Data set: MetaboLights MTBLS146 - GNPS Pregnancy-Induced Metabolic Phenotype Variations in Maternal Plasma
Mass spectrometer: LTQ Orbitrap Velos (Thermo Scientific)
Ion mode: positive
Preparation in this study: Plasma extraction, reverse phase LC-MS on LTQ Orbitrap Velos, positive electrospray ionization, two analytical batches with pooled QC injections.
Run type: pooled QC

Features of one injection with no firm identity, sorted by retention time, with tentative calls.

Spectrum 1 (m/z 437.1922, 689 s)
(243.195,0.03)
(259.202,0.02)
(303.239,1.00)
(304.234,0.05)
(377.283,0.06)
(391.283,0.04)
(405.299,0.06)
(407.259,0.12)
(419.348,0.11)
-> Ion formula probably C24H30NaO6+. Another ion of the same compound would help confirm this. Much of the strong signal is not assigned to this ion.

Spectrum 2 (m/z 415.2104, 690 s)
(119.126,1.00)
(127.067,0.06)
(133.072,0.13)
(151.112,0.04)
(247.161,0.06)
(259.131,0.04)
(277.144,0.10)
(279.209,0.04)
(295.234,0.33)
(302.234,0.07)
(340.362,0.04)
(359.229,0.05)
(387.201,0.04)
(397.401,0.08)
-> Ion formula probably C24H31O6+. A better scan would help confirm this. Much of the strong signal is not assigned to this ion.

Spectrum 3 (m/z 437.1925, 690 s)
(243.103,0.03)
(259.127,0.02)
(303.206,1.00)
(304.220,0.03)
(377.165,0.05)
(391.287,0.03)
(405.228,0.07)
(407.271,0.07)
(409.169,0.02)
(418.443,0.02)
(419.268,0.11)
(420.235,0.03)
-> Ion formula probably C24H30NaO6+. Another ion of the same compound would help confirm this. Estimated probability 0.77.

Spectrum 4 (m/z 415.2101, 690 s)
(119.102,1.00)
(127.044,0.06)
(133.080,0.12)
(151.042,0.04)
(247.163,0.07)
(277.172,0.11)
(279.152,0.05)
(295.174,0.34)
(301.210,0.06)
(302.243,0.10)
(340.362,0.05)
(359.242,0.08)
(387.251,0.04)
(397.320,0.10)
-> Ion formula probably C24H31O6+. A better scan would help confirm this. Much of the strong signal is not assigned to this ion.

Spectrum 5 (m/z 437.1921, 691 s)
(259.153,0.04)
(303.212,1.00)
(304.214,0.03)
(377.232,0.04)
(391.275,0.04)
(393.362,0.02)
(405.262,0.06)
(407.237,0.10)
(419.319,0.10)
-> Ion formula probably C24H30NaO6+. Another ion of the same compound would help confirm this. Estimated probability 0.75.

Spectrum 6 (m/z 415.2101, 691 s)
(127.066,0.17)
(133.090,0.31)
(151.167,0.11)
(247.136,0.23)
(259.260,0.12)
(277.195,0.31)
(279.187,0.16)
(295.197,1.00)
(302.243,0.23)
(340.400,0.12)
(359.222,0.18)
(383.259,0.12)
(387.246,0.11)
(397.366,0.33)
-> Ion formula probably C24H31O6+. A better scan would help confirm this. Much of the strong signal is not assigned to this ion.

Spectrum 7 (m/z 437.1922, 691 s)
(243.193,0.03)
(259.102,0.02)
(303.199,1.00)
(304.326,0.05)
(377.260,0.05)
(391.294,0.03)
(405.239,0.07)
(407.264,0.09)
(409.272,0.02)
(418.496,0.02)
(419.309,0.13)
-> Ion formula probably C24H30NaO6+. Another ion of the same compound would help confirm this. Much of the strong signal is not assigned to this ion.

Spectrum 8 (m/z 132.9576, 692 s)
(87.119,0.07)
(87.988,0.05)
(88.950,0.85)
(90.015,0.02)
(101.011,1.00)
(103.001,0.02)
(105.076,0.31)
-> Reads as inorganic or metal-containing ion. A better scan would help confirm this. Estimated probability 0.74.
